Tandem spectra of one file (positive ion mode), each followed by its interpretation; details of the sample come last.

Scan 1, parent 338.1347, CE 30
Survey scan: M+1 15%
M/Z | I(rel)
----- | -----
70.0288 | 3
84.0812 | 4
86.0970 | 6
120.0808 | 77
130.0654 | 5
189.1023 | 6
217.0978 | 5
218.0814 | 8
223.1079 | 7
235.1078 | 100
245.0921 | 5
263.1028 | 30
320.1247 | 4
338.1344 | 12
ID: [M+H]+ of C15H19N3O6; a weak lead is Asp-Phe-Gly, NC(CC(=O)O)C(=O)NC(Cc1ccccc1)C(=O)NCC(=O)O or something close to it. Retention time: 291 s.
Structure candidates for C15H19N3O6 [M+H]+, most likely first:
  10% Asp-Phe-Gly, NC(CC(=O)O)C(=O)NC(Cc1ccccc1)C(=O)NCC(=O)O
  90% other
Annotated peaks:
  338.1344 = C15H20N3O6+ precursor
  263.1028 = C13H15N2O4+ loss of C2H5NO2
  245.0921 = C13H13N2O3+ loss of C2H7NO3
  235.1078 = C12H15N2O3+
  223.1079 = C11H15N2O3+
  218.0814 = C12H12NO3+
  217.0978 = C12H13N2O2+
  189.1023 = C11H13N2O+
  130.0654 = C9H8N+
  120.0808 = C8H10N+
  86.0970 = C5H12N+
  84.0812 = C5H10N+

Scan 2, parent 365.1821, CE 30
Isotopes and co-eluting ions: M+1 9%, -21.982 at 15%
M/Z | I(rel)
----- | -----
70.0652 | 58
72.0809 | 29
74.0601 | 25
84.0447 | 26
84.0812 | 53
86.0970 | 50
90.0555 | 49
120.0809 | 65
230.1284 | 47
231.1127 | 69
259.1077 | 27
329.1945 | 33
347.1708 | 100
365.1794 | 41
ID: [M+H]+ of C17H24N4O5; a weak lead is Gln-Phe-Ala, CC(NC(=O)C(Cc1ccccc1)NC(=O)C(N)CCC(N)=O)C(=O)O or something close to it. Retention time: 291 s.
Structure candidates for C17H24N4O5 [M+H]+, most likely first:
  26% Gln-Phe-Ala, CC(NC(=O)C(Cc1ccccc1)NC(=O)C(N)CCC(N)=O)C(=O)O
  74% other
Annotated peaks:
  365.1794 = C17H25N4O5+ precursor
  347.1708 = C17H23N4O4+ loss of H2O
  259.1077 = C14H15N2O3+
  231.1127 = C13H15N2O2+
  230.1284 = C13H16N3O+
  120.0809 = C8H10N+
  90.0555 = C3H8NO2+
  86.0970 = C5H12N+
  84.0812 = C5H10N+
  84.0447 = C4H6NO+
  74.0601 = C3H8NO+
  72.0809 = C4H10N+
  70.0652 = C4H8N+

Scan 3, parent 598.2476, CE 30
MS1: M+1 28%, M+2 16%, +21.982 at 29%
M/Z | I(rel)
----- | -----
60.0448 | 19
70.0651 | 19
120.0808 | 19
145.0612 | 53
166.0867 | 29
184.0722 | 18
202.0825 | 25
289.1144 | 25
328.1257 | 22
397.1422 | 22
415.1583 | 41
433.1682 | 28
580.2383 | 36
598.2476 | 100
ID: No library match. No confident formula. Precursor loses H2O to 580.2383. Low-mass fragments fit 166.0867 C9H12NO2+, 145.0612 C5H9N2O3+, 120.0808 C8H10N+, 70.0651 C4H8N+, 60.0448 C2H6NO+. Retention time: 293 s.

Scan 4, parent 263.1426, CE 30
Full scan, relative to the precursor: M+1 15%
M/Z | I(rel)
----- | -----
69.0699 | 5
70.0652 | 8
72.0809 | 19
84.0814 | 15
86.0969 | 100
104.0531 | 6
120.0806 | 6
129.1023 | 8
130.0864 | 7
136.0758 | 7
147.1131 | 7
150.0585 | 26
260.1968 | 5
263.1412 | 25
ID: [M+H]+ of C11H22N2O3S; probably Leu-met, CSCCC(NC(=O)C(N)CC(C)C)C(=O)O or a near isomer. Likely class: Carboxylic acids and derivatives. Retention time: 294 s.
Structure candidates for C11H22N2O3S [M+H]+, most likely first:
  12% Leu-met, CSCCC(NC(=O)C(N)CC(C)C)C(=O)O
  10% H-Ile-Met-OH, CCC(C)C(N)C(=O)NC(CCSC)C(=O)O
  78% other
Annotated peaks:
  263.1412 = C11H23N2O3S+ precursor
  150.0585 = C5H12NO2S+
  147.1131 = C6H15N2O2+
  136.0758 = C8H10NO+
  130.0864 = C6H12NO2+
  129.1023 = C6H13N2O+
  120.0806 = C8H10N+
  104.0531 = C4H10NS+
  86.0969 = C5H12N+
  84.0814 = C5H10N+
  72.0809 = C4H10N+
  70.0652 = C4H8N+
  69.0699 = C5H9+

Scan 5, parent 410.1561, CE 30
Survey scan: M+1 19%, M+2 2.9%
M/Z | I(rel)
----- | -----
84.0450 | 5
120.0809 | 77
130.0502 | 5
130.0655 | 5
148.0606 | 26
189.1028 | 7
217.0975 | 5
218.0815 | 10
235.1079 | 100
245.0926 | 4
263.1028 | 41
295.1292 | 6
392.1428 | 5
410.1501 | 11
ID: [M+H]+ of C18H23N3O8; a weak lead is Asp-Phe-Glu, NC(CC(=O)O)C(=O)NC(Cc1ccccc1)C(=O)NC(CCC(=O)O)C(=O)O or something close to it. Retention time: 295 s.
Structure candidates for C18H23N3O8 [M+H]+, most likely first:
  61% Asp-Phe-Glu, NC(CC(=O)O)C(=O)NC(Cc1ccccc1)C(=O)NC(CCC(=O)O)C(=O)O
  8% Phe-Asp-Glu, NC(Cc1ccccc1)C(=O)NC(CC(=O)O)C(=O)NC(CCC(=O)O)C(=O)O
  31% other
Annotated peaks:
  295.1292 = C14H19N2O5+
  263.1028 = C13H15N2O4+
  245.0926 = C13H13N2O3+
  235.1079 = C12H15N2O3+
  218.0815 = C12H12NO3+
  217.0975 = C12H13N2O2+
  189.1028 = C11H13N2O+
  148.0606 = C5H10NO4+
  130.0655 = C9H8N+
  130.0502 = C5H8NO3+
  120.0809 = C8H10N+
  84.0450 = C4H6NO+

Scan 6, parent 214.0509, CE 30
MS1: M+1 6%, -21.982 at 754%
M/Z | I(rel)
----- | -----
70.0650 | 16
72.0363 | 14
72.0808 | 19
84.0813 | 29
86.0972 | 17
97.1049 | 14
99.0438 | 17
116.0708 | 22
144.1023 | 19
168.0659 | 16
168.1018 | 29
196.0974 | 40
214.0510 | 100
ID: Ion formula C7H13NNaO3S+; adduct and structure open. This ion alone may not settle the call. Retention time: 296 s.

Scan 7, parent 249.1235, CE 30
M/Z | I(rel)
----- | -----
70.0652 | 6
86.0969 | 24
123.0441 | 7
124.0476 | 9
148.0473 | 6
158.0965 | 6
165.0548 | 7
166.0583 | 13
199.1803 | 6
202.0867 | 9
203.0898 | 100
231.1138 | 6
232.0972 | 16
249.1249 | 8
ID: Best ion formula, uncertain: C13H17N2O3+. Some main peaks are unassigned, so the spectrum may be mixed. The spectrum may be mixed. Retention time: 297 s.

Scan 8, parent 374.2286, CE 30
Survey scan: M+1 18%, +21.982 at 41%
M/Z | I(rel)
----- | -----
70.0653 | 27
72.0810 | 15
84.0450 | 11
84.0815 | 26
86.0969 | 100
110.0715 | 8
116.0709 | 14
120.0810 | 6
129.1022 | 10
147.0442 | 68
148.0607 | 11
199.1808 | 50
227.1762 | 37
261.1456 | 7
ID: [M+H]+ of C17H31N3O6; a weak lead is Ile-Ile-Glu, CCC(C)C(N)C(=O)NC(C(=O)NC(CCC(=O)O)C(=O)O)C(C)CC or something close to it. Retention time: 298 s.
Structure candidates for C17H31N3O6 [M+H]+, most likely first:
  16% Ile-Ile-Glu, CCC(C)C(N)C(=O)NC(C(=O)NC(CCC(=O)O)C(=O)O)C(C)CC
  10% Leu-Leu-Glu, CC(C)CC(N)C(=O)NC(CC(C)C)C(=O)NC(CCC(=O)O)C(=O)O
  7% Ile-Leu-Glu, CCC(C)C(N)C(=O)NC(CC(C)C)C(=O)NC(CCC(=O)O)C(=O)O
  5% Leu-Ile-Glu, CCC(C)C(NC(=O)C(N)CC(C)C)C(=O)NC(CCC(=O)O)C(=O)O
  62% other
Annotated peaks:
  261.1456 = C11H21N2O5+
  227.1762 = C12H23N2O2+
  199.1808 = C11H23N2O+
  148.0607 = C5H10NO4+
  147.0442 = C9H7O2+
  129.1022 = C6H13N2O+
  120.0810 = C8H10N+
  116.0709 = C5H10NO2+
  110.0715 = C5H8N3+
  86.0969 = C5H12N+
  84.0815 = C5H10N+
  84.0450 = C4H6NO+
  72.0810 = C4H10N+
  70.0653 = C4H8N+

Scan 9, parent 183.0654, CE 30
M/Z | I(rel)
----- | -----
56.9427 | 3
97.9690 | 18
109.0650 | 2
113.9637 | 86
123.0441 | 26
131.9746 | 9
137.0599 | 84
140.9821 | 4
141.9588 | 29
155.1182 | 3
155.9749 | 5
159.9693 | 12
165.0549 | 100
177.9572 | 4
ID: C9H11O4+; most likely C9H10O4 as [M+H]+. No structure assigned. A better scan would help confirm this. The spectrum may be mixed. Retention time: 298 s.
Structure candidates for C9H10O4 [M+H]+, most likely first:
  26% 3,5-Dihydroxyphenylpropionoic acid, O=C(O)CCc1cc(O)cc(O)c1
  4% Dictyofuran A, Cc1cc2c(o1)CC(O)C(O)C2=O
  70% other
Annotated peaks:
  165.0549 = C9H9O3+ loss of H2O
  137.0599 = C8H9O2+ loss of CH2O2
  123.0441 = C7H7O2+ loss of C2H4O2

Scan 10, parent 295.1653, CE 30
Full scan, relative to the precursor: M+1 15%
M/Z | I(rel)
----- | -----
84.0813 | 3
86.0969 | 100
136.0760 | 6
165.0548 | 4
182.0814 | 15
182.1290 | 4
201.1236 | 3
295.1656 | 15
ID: [M+H]+ of C15H22N2O4; a weak lead is H-Leu-Tyr-OH, CC(C)CC(N)C(=O)NC(Cc1ccc(O)cc1)C(=O)O or something close to it. Likely class: Carboxylic acids and derivatives. Retention time: 299 s.
Structure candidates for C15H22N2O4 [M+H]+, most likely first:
  64% H-Leu-Tyr-OH, CC(C)CC(N)C(=O)NC(Cc1ccc(O)cc1)C(=O)O
  11% Ile-Tyr, CCC(C)C(N)C(=O)NC(Cc1ccc(O)cc1)C(=O)O
  25% other
Annotated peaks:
  295.1656 = C15H23N2O4+ precursor
  182.0814 = C9H12NO3+
  165.0548 = C9H9O3+
  136.0760 = C8H10NO+
  86.0969 = C5H12N+

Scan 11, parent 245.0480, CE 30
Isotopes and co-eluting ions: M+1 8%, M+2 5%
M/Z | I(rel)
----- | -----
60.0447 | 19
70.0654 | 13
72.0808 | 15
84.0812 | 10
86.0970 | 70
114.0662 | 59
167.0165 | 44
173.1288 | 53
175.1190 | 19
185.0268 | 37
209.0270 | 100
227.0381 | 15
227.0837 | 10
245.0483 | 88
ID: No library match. No confident formula. Precursor loses H2O to 227.0381, 2 H2O to 209.0270, C2H4O2 to 185.0268. Retention time: 299 s.

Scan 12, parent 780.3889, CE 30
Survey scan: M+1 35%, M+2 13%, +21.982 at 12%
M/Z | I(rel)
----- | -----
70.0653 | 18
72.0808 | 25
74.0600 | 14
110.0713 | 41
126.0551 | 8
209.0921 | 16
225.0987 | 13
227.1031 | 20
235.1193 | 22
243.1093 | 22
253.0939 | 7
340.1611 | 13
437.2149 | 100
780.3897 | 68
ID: Best ion formula, uncertain: C34H54N9O12+. Retention time: 299 s.
Structure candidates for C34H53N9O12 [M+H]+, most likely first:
  16% CC(=O)NC(C(=O)NC(C(=O)NC(C(=O)N1CCCC1C(=O)N1CCCC1C(=O)NC(Cc1cnc[nH]1)C(=O)NC(CO)C(=O)O)C(C)C)C(C)O)C(C)O (in silico)
  84% other
Annotated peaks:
  780.3897 = C34H54N9O12+ precursor
  437.2149 = C19H29N6O6+
  243.1093 = C9H15N4O4+
  235.1193 = C11H15N4O2+
  227.1031 = C10H15N2O4+
  225.0987 = C9H13N4O3+
  209.0921 = C10H13N2O3+
  126.0551 = C6H8NO2+
  110.0713 = C5H8N3+
  74.0600 = C3H8NO+
  72.0808 = C4H10N+
  70.0653 = C4H8N+

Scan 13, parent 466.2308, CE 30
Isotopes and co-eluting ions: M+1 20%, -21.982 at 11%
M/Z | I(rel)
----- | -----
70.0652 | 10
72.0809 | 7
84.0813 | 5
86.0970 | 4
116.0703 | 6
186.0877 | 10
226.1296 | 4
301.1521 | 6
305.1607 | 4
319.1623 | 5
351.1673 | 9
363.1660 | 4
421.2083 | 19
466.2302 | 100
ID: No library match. No confident formula. Low-mass fragments fit 116.0703 C5H10NO2+, 86.0970 C5H12N+, 84.0813 C5H10N+, 72.0809 C4H10N+, 70.0652 C4H8N+. Retention time: 299 s.

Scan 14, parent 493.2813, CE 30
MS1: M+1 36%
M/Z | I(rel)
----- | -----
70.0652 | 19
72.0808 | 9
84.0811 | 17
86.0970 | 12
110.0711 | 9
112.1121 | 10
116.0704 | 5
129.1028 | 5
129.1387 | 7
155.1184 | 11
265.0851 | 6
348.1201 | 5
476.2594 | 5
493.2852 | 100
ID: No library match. Tentative formulas, best first: C28H37N4O4+ 0.30. Low-mass fragments fit 155.1184 C8H15N2O+, 129.1387 C7H17N2+, 129.1028 C6H13N2O+, 116.0704 C5H10NO2+, 112.1121 C7H14N+, 110.0711 C5H8N3+, 86.0970 C5H12N+, 84.0811 C5H10N+, 72.0808 C4H10N+, 70.0652 C4H8N+. Retention time: 299 s.

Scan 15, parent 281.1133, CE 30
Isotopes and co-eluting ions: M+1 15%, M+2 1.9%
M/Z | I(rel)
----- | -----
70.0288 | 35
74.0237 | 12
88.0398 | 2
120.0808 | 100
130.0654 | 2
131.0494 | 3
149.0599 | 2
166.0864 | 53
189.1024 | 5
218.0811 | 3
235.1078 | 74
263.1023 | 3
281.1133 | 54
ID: Tentatively beta-aspartyl-phenylalanine, NC(CC(=O)NC(Cc1ccccc1)C(=O)O)C(=O)O (C13H16N2O5, [M+H]+). Retention time: 301 s.
Structure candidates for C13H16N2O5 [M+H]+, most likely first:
  62% beta-aspartyl-phenylalanine, NC(CC(=O)NC(Cc1ccccc1)C(=O)O)C(=O)O
  5% Asp-Phe, NC(CC(=O)O)C(=O)NC(Cc1ccccc1)C(=O)O
  33% other
Annotated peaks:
  281.1133 = C13H17N2O5+ precursor
  235.1078 = C12H15N2O3+ loss of CH2O2
  189.1024 = C11H13N2O+ loss of C2H4O4
  166.0864 = C9H12NO2+
  120.0808 = C8H10N+
  74.0237 = C2H4NO2+
  70.0288 = C3H4NO+

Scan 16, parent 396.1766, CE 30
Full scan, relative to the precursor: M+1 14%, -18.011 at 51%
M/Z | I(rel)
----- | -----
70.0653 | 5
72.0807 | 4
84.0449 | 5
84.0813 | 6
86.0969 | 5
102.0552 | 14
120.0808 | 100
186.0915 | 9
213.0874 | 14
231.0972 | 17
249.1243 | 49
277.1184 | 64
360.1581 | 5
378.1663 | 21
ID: [M+H]+ of C18H25N3O7; a weak lead is Phe-Glu-Thr, CC(O)C(NC(=O)C(CCC(=O)O)NC(=O)C(N)Cc1ccccc1)C(=O)O or something close to it. Retention time: 302 s.
Structure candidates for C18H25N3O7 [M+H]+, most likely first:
  40% Phe-Glu-Thr, CC(O)C(NC(=O)C(CCC(=O)O)NC(=O)C(N)Cc1ccccc1)C(=O)O
  20% Glu-Phe-Thr, CC(O)C(NC(=O)C(Cc1ccccc1)NC(=O)C(N)CCC(=O)O)C(=O)O
  40% other
Annotated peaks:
  378.1663 = C18H24N3O6+ loss of H2O
  277.1184 = C14H17N2O4+
  249.1243 = C13H17N2O3+
  231.0972 = C9H15N2O5+
  213.0874 = C9H13N2O4+
  186.0915 = C12H12NO+
  120.0808 = C8H10N+
  102.0552 = C4H8NO2+
  86.0969 = C5H12N+
  84.0813 = C5H10N+
  84.0449 = C4H6NO+
  72.0807 = C4H10N+
  70.0653 = C4H8N+

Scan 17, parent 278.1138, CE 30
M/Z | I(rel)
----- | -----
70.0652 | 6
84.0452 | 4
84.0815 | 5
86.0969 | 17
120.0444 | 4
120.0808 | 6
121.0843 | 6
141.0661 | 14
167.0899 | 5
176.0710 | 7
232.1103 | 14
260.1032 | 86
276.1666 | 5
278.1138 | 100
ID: C13H16N3O4+; most likely C13H15N3O4 as [M+H]+. No structure assigned. The spectrum may be mixed. Retention time: 302 s.
Annotated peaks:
  278.1138 = C13H16N3O4+ precursor
  260.1032 = C13H14N3O3+ loss of H2O
  176.0710 = C10H10NO2+
  141.0661 = C6H9N2O2+
  120.0808 = C8H10N+
  120.0444 = C7H6NO+
  86.0969 = C5H12N+
  84.0815 = C5H10N+
  84.0452 = C4H6NO+
  70.0652 = C4H8N+

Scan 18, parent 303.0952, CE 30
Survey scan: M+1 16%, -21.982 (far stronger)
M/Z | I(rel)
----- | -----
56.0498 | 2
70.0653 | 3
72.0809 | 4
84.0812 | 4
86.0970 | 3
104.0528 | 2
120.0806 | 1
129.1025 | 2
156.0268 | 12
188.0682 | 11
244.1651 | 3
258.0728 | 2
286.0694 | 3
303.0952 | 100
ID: [M+Na]+ of C13H16N2O5; a weak lead is beta-aspartyl-phenylalanine, NC(CC(=O)NC(Cc1ccccc1)C(=O)O)C(=O)O or something close to it. Retention time: 303 s.
Structure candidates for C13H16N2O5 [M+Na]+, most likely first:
  27% beta-aspartyl-phenylalanine, NC(CC(=O)NC(Cc1ccccc1)C(=O)O)C(=O)O
  3% Asp-Phe, NC(CC(=O)O)C(=O)NC(Cc1ccccc1)C(=O)O
  70% other
Annotated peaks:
  303.0952 = C13H16N2NaO5+ precursor
  286.0694 = C13H13NNaO5+ loss of NH3
  188.0682 = C9H11NNaO2+
  156.0268 = C4H7NNaO4+
  129.1025 = C6H13N2O+
  120.0806 = C8H10N+
  86.0970 = C5H12N+
  84.0812 = C5H10N+
  72.0809 = C4H10N+
  70.0653 = C4H8N+
  56.0498 = C3H6N+

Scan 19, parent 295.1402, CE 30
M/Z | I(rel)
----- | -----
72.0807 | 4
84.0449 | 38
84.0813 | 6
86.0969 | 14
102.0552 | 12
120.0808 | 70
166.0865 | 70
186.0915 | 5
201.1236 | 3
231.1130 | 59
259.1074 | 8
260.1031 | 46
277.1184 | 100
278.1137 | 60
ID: Ion formula C13H19N4O4+; adduct and structure open. This ion alone may not settle the call. The spectrum may be mixed. Retention time: 303 s.
Annotated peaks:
  278.1137 = C13H16N3O4+ loss of NH3
  260.1031 = C13H14N3O3+ loss of H2O + NH3
  186.0915 = C12H12NO+
  166.0865 = C9H12NO2+
  120.0808 = C8H10N+
  102.0552 = C4H8NO2+
  86.0969 = C5H12N+
  84.0813 = C5H10N+
  84.0449 = C4H6NO+

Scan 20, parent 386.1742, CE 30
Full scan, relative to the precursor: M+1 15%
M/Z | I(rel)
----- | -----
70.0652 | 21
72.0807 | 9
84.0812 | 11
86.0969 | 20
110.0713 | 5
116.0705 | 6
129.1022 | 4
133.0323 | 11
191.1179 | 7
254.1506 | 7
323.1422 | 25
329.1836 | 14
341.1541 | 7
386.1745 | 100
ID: Best ion formula, uncertain: C17H26N3O7+. What was isolated is the M+2 isotope of that ion. Retention time: 304 s.

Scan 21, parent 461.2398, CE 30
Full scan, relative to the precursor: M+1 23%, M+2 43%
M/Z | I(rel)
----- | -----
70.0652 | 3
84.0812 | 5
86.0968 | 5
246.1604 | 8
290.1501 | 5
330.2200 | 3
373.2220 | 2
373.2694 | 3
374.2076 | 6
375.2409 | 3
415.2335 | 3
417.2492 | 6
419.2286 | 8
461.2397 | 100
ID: C23H33N4O6+; most likely C23H32N4O6 as [M+H]+. No structure assigned. Retention time: 305 s.
Annotated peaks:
  461.2397 = C23H33N4O6+ precursor
  419.2286 = C21H31N4O5+ loss of C2H2O
  417.2492 = C22H33N4O4+ loss of CO2
  415.2335 = C22H31N4O4+ loss of CH2O2
  375.2409 = C22H33NO4+•
  374.2076 = C20H28N3O4+ loss of C3H5NO2
  330.2200 = C21H30O3+•
  290.1501 = C15H20N3O3+
  246.1604 = C14H20N3O+
  86.0968 = C5H12N+
  84.0812 = C5H10N+
  70.0652 = C4H8N+

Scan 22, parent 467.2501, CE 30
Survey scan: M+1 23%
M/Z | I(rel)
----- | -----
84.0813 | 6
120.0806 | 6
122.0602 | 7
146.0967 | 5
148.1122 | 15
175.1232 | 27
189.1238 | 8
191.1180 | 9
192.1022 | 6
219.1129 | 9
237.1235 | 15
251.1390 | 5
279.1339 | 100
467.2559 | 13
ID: Best ion formula, uncertain: C22H35N4O7+. Retention time: 305 s.
Annotated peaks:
  467.2559 = C22H35N4O7+ precursor
  279.1339 = C14H19N2O4+
  251.1390 = C13H19N2O3+
  237.1235 = C12H17N2O3+
  219.1129 = C12H15N2O2+
  192.1022 = C11H14NO2+
  191.1180 = C11H15N2O+
  189.1238 = C8H17N2O3+
  175.1232 = C11H15N2+
  148.1122 = C10H14N+
  146.0967 = C10H12N+
  122.0602 = C7H8NO+
  120.0806 = C8H10N+
  84.0813 = C5H10N+

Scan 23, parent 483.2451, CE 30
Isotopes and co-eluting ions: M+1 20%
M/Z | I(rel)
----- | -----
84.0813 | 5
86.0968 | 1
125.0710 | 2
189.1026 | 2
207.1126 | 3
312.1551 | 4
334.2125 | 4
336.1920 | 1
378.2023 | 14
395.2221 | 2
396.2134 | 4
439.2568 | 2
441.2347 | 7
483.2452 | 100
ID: C22H35N4O8+; most likely C22H34N4O8 as [M+H]+. No structure assigned. Likely class: Carboxylic acids and derivatives. Retention time: 306 s.
Annotated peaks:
  483.2452 = C22H35N4O8+ precursor
  441.2347 = C20H33N4O7+ loss of C2H2O
  439.2568 = C21H35N4O6+ loss of CO2
  396.2134 = C19H30N3O6+ loss of C3H5NO2
  378.2023 = C19H28N3O5+
  336.1920 = C17H26N3O4+
  334.2125 = C18H28N3O3+
  312.1551 = C14H22N3O5+
  207.1126 = C11H15N2O2+
  189.1026 = C11H13N2O+
  125.0710 = C6H9N2O+
  86.0968 = C5H12N+
  84.0813 = C5H10N+

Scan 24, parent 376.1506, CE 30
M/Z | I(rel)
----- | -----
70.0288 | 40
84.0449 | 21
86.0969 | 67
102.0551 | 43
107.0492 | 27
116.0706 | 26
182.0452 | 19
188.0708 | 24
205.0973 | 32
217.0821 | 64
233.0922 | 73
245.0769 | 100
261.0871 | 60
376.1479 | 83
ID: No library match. Tentative formulas, best first: C18H22N3O6+ 0.89. The first would be C18H21N3O6 as [M+H]+. Under C18H22N3O6+: peaks explained: 261.0871 C13H13N2O4+, 245.0769 C9H13N2O6+, 233.0922 C12H13N2O3+, 217.0821 C8H13N2O5+, 205.0973 C11H13N2O2+, 188.0708 C11H10NO2+, 182.0452 C8H8NO4+, 116.0706 C5H10NO2+, 107.0492 C7H7O+, 102.0551 C4H8NO2+, 86.0969 C5H12N+, 84.0449 C4H6NO+, 70.0288 C3H4NO+. The spectrum may be mixed. Retention time: 306 s.

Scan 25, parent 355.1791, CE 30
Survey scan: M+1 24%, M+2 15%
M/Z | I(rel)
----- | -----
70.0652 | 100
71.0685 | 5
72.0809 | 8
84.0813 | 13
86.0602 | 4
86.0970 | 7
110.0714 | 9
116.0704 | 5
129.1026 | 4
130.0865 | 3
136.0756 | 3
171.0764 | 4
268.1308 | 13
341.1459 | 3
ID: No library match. No confident formula. Low-mass fragments fit 110.0714 C5H8N3+, 86.0970 C5H12N+, 84.0813 C5H10N+, 72.0809 C4H10N+, 70.0652 C4H8N+. Retention time: 307 s.

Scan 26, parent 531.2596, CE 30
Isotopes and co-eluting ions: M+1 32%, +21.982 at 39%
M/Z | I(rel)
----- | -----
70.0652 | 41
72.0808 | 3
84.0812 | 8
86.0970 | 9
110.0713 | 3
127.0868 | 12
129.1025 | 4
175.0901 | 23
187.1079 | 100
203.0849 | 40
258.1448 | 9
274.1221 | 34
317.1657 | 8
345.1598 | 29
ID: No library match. Tentative formulas, best first: C22H39N6O7S+ 0.08. Low-mass fragments fit 127.0868 C6H11N2O+, 86.0970 C5H12N+, 84.0812 C5H10N+, 70.0652 C4H8N+. Retention time: 307 s.

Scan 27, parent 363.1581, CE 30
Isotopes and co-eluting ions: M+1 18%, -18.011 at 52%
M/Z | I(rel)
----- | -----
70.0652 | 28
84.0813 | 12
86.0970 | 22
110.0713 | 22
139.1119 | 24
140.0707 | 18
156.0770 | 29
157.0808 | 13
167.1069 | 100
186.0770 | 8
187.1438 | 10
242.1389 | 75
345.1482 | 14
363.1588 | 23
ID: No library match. Tentative formulas, best first: C15H27N2O6S+ 0.24. Precursor loses H2O to 345.1482. Low-mass fragments fit 167.1069 C10H15O2+, 156.0770 C6H10N3O2+, 140.0707 C7H10NO2+, 139.1119 C9H15O+, 110.0713 C5H8N3+, 86.0970 C5H12N+, 84.0813 C5H10N+, 70.0652 C4H8N+. Retention time: 308 s.

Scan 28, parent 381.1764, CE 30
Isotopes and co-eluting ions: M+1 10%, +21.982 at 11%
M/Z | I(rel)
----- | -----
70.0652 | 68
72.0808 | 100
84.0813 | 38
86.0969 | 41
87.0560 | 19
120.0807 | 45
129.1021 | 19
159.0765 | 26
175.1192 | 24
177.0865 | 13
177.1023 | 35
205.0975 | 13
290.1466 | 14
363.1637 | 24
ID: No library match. Tentative formulas, best first: C17H25N4O6+ 0.31. Low-mass fragments fit 159.0765 C6H11N2O3+, 129.1021 C6H13N2O+, 120.0807 C8H10N+, 86.0969 C5H12N+, 84.0813 C5H10N+, 72.0808 C4H10N+, 70.0652 C4H8N+. Retention time: 308 s.

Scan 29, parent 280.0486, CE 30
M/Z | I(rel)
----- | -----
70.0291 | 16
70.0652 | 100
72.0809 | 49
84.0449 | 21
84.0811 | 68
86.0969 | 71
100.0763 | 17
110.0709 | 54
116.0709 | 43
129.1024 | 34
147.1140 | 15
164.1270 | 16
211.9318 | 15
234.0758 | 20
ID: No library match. Tentative formulas, best first: C9H14NO7S+ 0.54. The first would be C9H13NO7S as [M+H]+. Under C9H14NO7S+: fragments: 116.0709 C5H10NO2+, 100.0763 C5H10NO+, 86.0969 C5H12N+, 84.0811 C5H10N+, 84.0449 C4H6NO+, 72.0809 C4H10N+, 70.0652 C4H8N+, 70.0291 C3H4NO+. The spectrum may be mixed. Retention time: 309 s.

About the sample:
MS platform: Thermo Q Exactive Orbitrap
Run type: pooled QC
Run details: material: Feces; chromatography: Reversed phase; Thermo Hypersil GOLD aQ (100 x 2.1mm,1.9um)
Project: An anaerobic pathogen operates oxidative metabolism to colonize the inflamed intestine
